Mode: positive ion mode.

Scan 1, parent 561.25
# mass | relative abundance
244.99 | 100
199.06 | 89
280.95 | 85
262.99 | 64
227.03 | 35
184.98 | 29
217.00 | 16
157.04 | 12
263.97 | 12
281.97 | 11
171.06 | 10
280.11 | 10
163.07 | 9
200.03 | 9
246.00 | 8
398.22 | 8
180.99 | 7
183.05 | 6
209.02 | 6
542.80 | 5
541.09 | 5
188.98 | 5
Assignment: Best ion formula, uncertain: C27H43Cl2N2O6+. Estimated probability 0.53. RT 5.7 min.

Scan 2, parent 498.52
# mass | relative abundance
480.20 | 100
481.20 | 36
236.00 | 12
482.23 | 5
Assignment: Best ion formula, uncertain: C32H68NO2+. RT 9.3 min.

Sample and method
Species: Fungi
Acquired on: amaZon X
Preparation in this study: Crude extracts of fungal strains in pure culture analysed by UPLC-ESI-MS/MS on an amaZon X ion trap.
This injection: method: UPLC-ESI-MS/MS, amaZon X; material: crude extract of pure fungal culture; setting: root endosphere isolate
Dataset: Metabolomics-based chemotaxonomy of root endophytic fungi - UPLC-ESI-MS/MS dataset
Tags: Endophytes, Fungi
MassIVE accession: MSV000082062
